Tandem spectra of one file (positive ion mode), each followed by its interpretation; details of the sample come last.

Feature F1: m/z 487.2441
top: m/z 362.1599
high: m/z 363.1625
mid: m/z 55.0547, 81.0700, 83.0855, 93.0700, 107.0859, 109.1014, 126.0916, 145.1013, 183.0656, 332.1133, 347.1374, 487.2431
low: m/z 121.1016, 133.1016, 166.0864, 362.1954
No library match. Formula candidates: C26H35N2O7+, score 0.63. Under C26H35N2O7+: assigned ions: 362.1599 C19H24NO6+, 332.1133 C17H18NO6+, 183.0656 C9H11O4+, 145.1013 C11H13+, 126.0916 C7H12NO+, 109.1014 C8H13+, 107.0859 C8H11+, 93.0700 C7H9+, 83.0855 C6H11+, 81.0700 C6H9+, 55.0547 C4H7+. It comes off at 4.0 min.

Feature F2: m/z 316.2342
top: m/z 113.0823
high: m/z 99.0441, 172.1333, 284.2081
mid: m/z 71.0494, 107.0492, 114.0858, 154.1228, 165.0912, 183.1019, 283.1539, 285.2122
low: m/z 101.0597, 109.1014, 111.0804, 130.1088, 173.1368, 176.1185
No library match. Formula candidates: C14H30N5O3+, score 0.33. Precursor loses CH4O to 284.2081. Fragments with one fitting formula: 154.1228 C9H16NO+, 113.0823 C4H9N4+, 99.0441 C5H7O2+, 71.0494 C4H7O+. It comes off at 3.1 min.

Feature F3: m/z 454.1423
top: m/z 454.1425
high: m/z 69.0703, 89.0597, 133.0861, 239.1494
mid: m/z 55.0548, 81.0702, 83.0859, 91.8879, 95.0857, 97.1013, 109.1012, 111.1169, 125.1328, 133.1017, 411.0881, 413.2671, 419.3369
C26H22FNNaO4+; most likely C26H22FNO4 as [M+Na]+. No structure assigned. Another ion of the same compound would help confirm this. Estimated probability 0.72. It comes off at 4.5 min.
Fragment ions: 454.1425 C26H22FNNaO4+ (precursor) | 411.0881 C23H15FNNaO4+• | 111.1169 C8H15+ | 109.1012 C8H13+ | 97.1013 C7H13+ | 95.0857 C7H11+ | 83.0859 C6H11+ | 81.0702 C6H9+ | 69.0703 C5H9+ | 55.0548 C4H7+

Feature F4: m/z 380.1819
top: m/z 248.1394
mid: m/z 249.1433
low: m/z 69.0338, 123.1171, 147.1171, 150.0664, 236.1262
Likely CCCCCC(=O)Cc1cnc2ccn(C3OC(CO)C(O)C3O)c(=O)n12 (C18H25N3O6, [M+H]+). Likely class: Pyrimidine nucleosides. Estimated probability 0.74. It comes off at 3.0 min.
Structure candidates for C18H25N3O6 [M+H]+, most likely first: CCCCCC(=O)Cc1cnc2ccn(C3OC(CO)C(O)C3O)c(=O)n12: 74% | not listed: 26%
Fragment ions: 248.1394 C13H18N3O2+ (piece *n1ccc2ncc(CC(=O)CCCCC)n2c1=O)

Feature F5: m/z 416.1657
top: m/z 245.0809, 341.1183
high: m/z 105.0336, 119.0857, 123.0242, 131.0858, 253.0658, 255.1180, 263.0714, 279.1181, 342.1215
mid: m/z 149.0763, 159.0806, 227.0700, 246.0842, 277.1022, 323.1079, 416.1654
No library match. No confident formula. Fragments with one fitting formula: 131.0858 C10H11+, 119.0857 C9H11+. It comes off at 5.2 min.

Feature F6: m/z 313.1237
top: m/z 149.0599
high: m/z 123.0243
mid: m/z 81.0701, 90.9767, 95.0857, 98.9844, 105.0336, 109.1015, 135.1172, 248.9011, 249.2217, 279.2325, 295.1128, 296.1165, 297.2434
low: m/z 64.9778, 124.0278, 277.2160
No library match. Formula candidates: C17H22NaO2S+, score 0.08. Precursor loses H2O to 295.1128. Fragments with one fitting formula: 109.1015 C8H13+, 81.0701 C6H9+. It comes off at 5.4 min.

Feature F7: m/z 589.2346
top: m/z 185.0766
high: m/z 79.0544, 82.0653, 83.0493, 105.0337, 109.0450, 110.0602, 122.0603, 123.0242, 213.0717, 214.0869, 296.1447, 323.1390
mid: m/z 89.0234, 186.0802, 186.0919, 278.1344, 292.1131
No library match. No confident formula. Fragments with one fitting formula: 122.0603 C7H8NO+, 110.0602 C6H8NO+, 89.0234 C3H5O3+, 83.0493 C5H7O+, 82.0653 C5H8N+, 79.0544 C6H7+. It comes off at 5.0 min.

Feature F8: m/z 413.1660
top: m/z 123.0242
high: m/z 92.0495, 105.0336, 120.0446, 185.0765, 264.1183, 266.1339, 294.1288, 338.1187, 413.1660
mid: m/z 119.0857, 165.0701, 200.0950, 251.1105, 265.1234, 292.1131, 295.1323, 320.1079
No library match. No confident formula. Fragments with one fitting formula: 119.0857 C9H11+, 92.0495 C6H6N+. It comes off at 5.6 min.

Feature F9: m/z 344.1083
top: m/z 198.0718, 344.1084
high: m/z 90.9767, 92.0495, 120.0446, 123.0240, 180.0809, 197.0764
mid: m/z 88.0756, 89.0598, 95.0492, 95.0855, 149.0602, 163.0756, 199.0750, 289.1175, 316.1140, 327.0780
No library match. Formula candidates: C15H23NO4PS+, score 0.50; C13H18N3O8+, score 0.35. Precursor loses CO to 316.1140. Fragments with one fitting formula: 95.0855 C7H11+, 92.0495 C6H6N+, 89.0598 C4H9O2+, 88.0756 C4H10NO+. It comes off at 5.4 min.

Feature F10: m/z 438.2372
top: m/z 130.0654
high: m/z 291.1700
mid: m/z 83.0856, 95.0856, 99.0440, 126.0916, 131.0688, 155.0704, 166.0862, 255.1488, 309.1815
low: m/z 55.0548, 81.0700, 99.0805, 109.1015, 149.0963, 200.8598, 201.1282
C25H32N3O4+; most likely C25H31N3O4 as [M+H]+. No structure assigned. Estimated probability 0.72. It comes off at 3.8 min.
Fragment ions: 309.1815 C16H25N2O4+ | 291.1700 C16H23N2O3+ | 255.1488 C16H19N2O+ | 166.0862 C9H12NO2+ | 155.0704 C8H11O3+ | 130.0654 C9H8N+ | 126.0916 C7H12NO+ | 99.0440 C5H7O2+ | 95.0856 C7H11+ | 83.0856 C6H11+

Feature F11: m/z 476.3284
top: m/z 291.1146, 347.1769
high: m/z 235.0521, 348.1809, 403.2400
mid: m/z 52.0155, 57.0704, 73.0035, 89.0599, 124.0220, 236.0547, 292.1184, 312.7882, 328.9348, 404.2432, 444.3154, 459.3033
[M+NH4]+ of C28H43O3P; best candidate, uncertain: bis(2,4-ditert-butylphenyl) hydrogen phosphite, CC(C)(C)c1ccc(OP(O)Oc2ccc(C(C)(C)C)cc2C(C)(C)C)c(C(C)(C)C)c1. Likely class: Benzene and substituted derivatives. Estimated probability 0.58. It comes off at 7.6 min.
Structure candidates for C28H43O3P [M+NH4]+, most likely first: bis(2,4-ditert-butylphenyl) hydrogen phosphite, CC(C)(C)c1ccc(OP(O)Oc2ccc(C(C)(C)C)cc2C(C)(C)C)c(C(C)(C)C)c1: 58% | not listed: 42%
Fragment ions: 459.3033 C28H44O3P+ loss of NH3 | 403.2400 C24H36O3P+ loss of C4H11N | 347.1769 C20H28O3P+ | 291.1146 C16H20O3P+ | 235.0521 C12H12O3P+ | 57.0704 C4H9+

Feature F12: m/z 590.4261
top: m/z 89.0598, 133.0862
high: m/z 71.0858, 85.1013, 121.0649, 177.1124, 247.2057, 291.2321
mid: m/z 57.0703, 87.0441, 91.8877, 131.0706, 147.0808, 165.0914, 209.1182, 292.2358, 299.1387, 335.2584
Tentatively CCCCCCCCCc1ccc(OCCOCCOCCOCCOCCOCCOCCOCCO)cc1 or a related isomer (C31H56O9, [M+NH4]+). Likely class: Phenol ethers. Estimated probability 0.53. It comes off at 5.9 min.
Structure candidates for C31H56O9 [M+NH4]+, most likely first: CCCCCCCCCc1ccc(OCCOCCOCCOCCOCCOCCOCCOCCO)cc1: 42% | CCCCCCC(C)(C)c1ccc(OCCOCCOCCOCCOCCOCCOCCOCCO)cc1: 7% | CCC(C)CCC(CC)c1ccc(OCCOCCOCCOCCOCCOCCOCCOCCO)cc1: 3% | not listed: 48%
Fragment ions: 291.2321 C19H31O2+ | 247.2057 C17H27O+ | 209.1182 C12H17O3+ | 165.0914 C10H13O2+ | 147.0808 C10H11O+ | 131.0706 C6H11O3+ | 121.0649 C8H9O+ | 87.0441 C4H7O2+ | 85.1013 C6H13+ | 71.0858 C5H11+ | 57.0703 C4H9+

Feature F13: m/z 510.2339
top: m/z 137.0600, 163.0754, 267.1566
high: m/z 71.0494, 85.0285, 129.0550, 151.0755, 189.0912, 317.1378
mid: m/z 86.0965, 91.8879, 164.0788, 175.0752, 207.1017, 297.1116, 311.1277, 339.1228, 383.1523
Likely Massonianoside B, COc1cc(C2Oc3c(O)cc(CCCO)cc3C2CO)ccc1OC1OC(C)C(O)C(O)C1O or a close isomer (C25H32O10, [M+NH4]+). Estimated probability 0.79. It comes off at 2.9 min.
Structure candidates for C25H32O10 [M+NH4]+, most likely first: Massonianoside B, COc1cc(C2Oc3c(O)cc(CCCO)cc3C2CO)ccc1OC1OC(C)C(O)C(O)C1O: 49% | COc1cc(C2Oc3cc(CCCO)ccc3OC2COC2OC(C)C(O)C(O)C2O)ccc1O: 5% | COc1cc(C2Oc3c(O)cc(CCCO)cc3C2COC2OC(C)C(O)C(O)C2O)ccc1O: 4% | not listed: 42%
Fragment ions: 317.1378 C18H21O5+ | 207.1017 C12H15O3+ | 189.0912 C12H13O2+ | 175.0752 C11H11O2+ | 163.0754 C10H11O2+ | 151.0755 C9H11O2+ | 137.0600 C8H9O2+ | 129.0550 C6H9O3+ | 85.0285 C4H5O2+ | 71.0494 C4H7O+

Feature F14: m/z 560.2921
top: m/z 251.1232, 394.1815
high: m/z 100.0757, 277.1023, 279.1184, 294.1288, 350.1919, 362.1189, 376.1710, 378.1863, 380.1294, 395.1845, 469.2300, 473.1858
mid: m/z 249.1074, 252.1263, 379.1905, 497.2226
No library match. No confident formula. Precursor loses C3H9NO2 to 469.2300. Fragments with one fitting formula: 100.0757 C5H10NO+. It comes off at 5.3 min.

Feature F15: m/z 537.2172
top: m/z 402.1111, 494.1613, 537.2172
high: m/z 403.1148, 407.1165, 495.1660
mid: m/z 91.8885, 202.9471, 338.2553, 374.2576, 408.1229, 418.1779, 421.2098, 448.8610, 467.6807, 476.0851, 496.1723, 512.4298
C31H31FN2NaO4+; most likely C31H31FN2O4 as [M+Na]+. No structure assigned. Another ion of the same compound would help confirm this. Estimated probability 0.74. It comes off at 5.3 min.
Fragment ions: 537.2172 C31H31FN2NaO4+ (precursor) | 494.1613 C28H24FN2NaO4+• | 407.1165 C24H17FN2NaO2+

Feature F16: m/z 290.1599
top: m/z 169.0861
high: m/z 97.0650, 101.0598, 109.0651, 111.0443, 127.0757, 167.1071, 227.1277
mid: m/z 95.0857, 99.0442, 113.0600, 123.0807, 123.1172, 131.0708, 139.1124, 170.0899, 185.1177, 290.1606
C13H24NO6+; most likely C13H20O6 as [M+NH4]+. No structure assigned. Estimated probability 0.88. It comes off at 6.7 min.
Structure candidates for C13H20O6 [M+NH4]+, most likely first: 6,8-dioxotridecanedioic acid, O=C(O)CCCCC(=O)CC(=O)CCCCC(=O)O: 5% | CCC1CC(=O)OC(C)CC(=O)OC(C)CC(=O)O1: 3% | CC(C)(CC(=O)CC(=O)CC(C)(C)C(=O)O)C(=O)O (in silico): 3% | not listed: 89%
Fragment ions: 290.1606 C13H24NO6+ (precursor) | 227.1277 C12H19O4+ loss of CH5NO2 | 185.1177 C10H17O3+ | 169.0861 C9H13O3+ | 167.1071 C10H15O2+ | 139.1124 C9H15O+ | 131.0708 C6H11O3+ | 127.0757 C7H11O2+ | 123.1172 C9H15+ | 123.0807 C8H11O+ | 113.0600 C6H9O2+ | 111.0443 C6H7O2+ | 109.0651 C7H9O+ | 101.0598 C5H9O2+ | 99.0442 C5H7O2+ | 97.0650 C6H9O+ | 95.0857 C7H11+

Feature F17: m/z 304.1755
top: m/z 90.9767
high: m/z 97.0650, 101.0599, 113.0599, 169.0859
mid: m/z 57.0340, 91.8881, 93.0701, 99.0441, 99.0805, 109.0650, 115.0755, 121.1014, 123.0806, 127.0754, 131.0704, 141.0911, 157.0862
C14H26NO6+; most likely C14H22O6 as [M+NH4]+. No structure assigned. Estimated probability 0.95. It comes off at 7.1 min.
Fragment ions: 169.0859 C9H13O3+ | 157.0862 C8H13O3+ | 141.0911 C8H13O2+ | 131.0704 C6H11O3+ | 127.0754 C7H11O2+ | 123.0806 C8H11O+ | 121.1014 C9H13+ | 115.0755 C6H11O2+ | 113.0599 C6H9O2+ | 109.0650 C7H9O+ | 101.0599 C5H9O2+ | 99.0805 C6H11O+ | 99.0441 C5H7O2+ | 97.0650 C6H9O+ | 93.0701 C7H9+ | 57.0340 C3H5O+

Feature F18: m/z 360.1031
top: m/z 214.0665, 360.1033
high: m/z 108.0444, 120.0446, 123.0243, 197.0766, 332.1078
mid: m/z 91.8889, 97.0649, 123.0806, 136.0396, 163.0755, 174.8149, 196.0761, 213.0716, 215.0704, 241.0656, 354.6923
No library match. No confident formula. Precursor loses CO to 332.1078. Fragments with one fitting formula: 123.0806 C8H11O+, 108.0444 C6H6NO+, 97.0649 C6H9O+. It comes off at 5.4 min.

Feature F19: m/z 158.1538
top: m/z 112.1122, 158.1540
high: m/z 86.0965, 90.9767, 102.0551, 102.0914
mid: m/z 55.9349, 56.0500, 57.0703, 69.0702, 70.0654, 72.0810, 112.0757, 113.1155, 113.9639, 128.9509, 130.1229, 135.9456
C9H20NO+; most likely C9H19NO as [M+H]+. No structure assigned. Estimated probability 0.82. It comes off at 6.1 min.
Fragment ions: 158.1540 C9H20NO+ (precursor) | 130.1229 C7H16NO+ loss of C2H4 | 112.1122 C7H14N+ loss of C2H6O | 102.0914 C5H12NO+ loss of C4H8 | 86.0965 C5H12N+ loss of C4H8O | 72.0810 C4H10N+ loss of C5H10O | 70.0654 C4H8N+ loss of C5H12O | 69.0702 C5H9+ loss of C4H11NO | 57.0703 C4H9+ | 56.0500 C3H6N+

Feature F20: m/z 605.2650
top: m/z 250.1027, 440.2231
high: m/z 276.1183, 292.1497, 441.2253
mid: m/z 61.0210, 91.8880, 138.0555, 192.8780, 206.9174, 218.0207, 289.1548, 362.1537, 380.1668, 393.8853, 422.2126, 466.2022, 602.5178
Tentatively COc1cc(O)ccc1NC(=O)c1c(-c2ccccc2)c(-c2ccc(F)cc2)n(CCC(O)CC(O)CC(=O)O)c1C(C)C or a related isomer (C34H37FN2O7, [M+H]+). Likely class: Pyrroles. Estimated probability 0.52. It comes off at 4.2 min.
Structure candidates for C34H37FN2O7 [M+H]+, most likely first: COc1cc(O)ccc1NC(=O)c1c(-c2ccccc2)c(-c2ccc(F)cc2)n(CCC(O)CC(O)CC(=O)O)c1C(C)C: 17% | COc1ccc(NC(=O)c2c(-c3ccccc3)c(-c3ccc(F)cc3)n(CCC(O)CC(O)CC(=O)O)c2C(C)C)c(O)c1 (in silico): 4% | CC(C)c1c(C(=O)Nc2ccc(CO)c(O)c2)c(-c2ccccc2)c(-c2ccc(F)cc2)n1CCC(O)CC(O)CC(=O)O (in silico): 3% | not listed: 76%
Fragment ions: 380.1668 C23H23FNO3+ | 362.1537 C26H20NO+ | 292.1497 C20H19FN+ | 289.1548 C16H21N2O3+ | 276.1183 C19H15FN+ | 250.1027 C17H13FN+

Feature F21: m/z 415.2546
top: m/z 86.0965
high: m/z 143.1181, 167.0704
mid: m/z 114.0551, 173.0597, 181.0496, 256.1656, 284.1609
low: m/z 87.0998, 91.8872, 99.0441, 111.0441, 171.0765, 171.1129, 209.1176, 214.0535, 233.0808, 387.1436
C19H35N4O6+; most likely C19H34N4O6 as [M+H]+. No structure assigned. This scan alone may not settle the call. Estimated probability 0.85. It comes off at 3.1 min.
Fragment ions: 284.1609 C13H22N3O4+ | 256.1656 C12H22N3O3+ | 181.0496 C9H9O4+ | 173.0597 C11H9O2+ | 167.0704 C9H11O3+ | 143.1181 C7H15N2O+ | 114.0551 C5H8NO2+ | 86.0965 C5H12N+

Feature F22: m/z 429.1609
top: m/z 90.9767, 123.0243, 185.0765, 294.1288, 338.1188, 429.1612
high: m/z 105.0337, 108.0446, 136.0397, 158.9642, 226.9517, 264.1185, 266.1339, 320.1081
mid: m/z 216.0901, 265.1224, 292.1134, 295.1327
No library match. No confident formula. Fragments with one fitting formula: 108.0446 C6H6NO+. It comes off at 5.5 min.

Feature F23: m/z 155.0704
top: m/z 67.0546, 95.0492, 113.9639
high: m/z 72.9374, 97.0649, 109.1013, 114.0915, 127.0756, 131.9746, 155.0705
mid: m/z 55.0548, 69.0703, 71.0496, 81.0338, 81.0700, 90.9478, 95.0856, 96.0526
C8H11O3+; most likely C8H10O3 as [M+H]+. No structure assigned. Estimated probability 0.71. It comes off at 4.2 min.
Fragment ions: 155.0705 C8H11O3+ (precursor) | 127.0756 C7H11O2+ loss of CO | 97.0649 C6H9O+ loss of C2H2O2 | 95.0492 C6H7O+ loss of C2H4O2 | 81.0700 C6H9+ loss of C2H2O3 | 81.0338 C5H5O+ loss of C3H6O2 | 71.0496 C4H7O+ loss of C4H4O2 | 69.0703 C5H9+ loss of C3H2O3 | 67.0546 C5H7+ loss of C3H4O3 | 55.0548 C4H7+

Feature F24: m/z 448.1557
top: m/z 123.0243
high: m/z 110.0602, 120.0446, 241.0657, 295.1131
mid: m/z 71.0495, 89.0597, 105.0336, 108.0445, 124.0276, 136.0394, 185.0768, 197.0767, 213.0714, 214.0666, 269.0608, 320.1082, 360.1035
Ion formula probably C26H23FNO5+. Estimated probability 0.72. It comes off at 5.6 min.
Fragment ions: 214.0666 C13H9FNO+ | 213.0714 C14H10FO+ | 197.0767 C14H10F+ | 185.0768 C13H10F+ | 136.0394 C7H6NO2+ | 123.0243 C7H4FO+ | 120.0446 C7H6NO+ | 110.0602 C6H8NO+ | 108.0445 C6H6NO+ | 105.0336 C7H5O+ | 71.0495 C4H7O+

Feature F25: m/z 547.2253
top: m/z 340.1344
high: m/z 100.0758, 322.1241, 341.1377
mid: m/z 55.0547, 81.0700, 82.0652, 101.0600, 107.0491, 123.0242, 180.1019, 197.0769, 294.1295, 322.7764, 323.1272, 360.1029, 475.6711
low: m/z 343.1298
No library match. No confident formula. Fragments with one fitting formula: 107.0491 C7H7O+, 100.0758 C5H10NO+, 82.0652 C5H8N+, 55.0547 C4H7+. It comes off at 4.4 min.
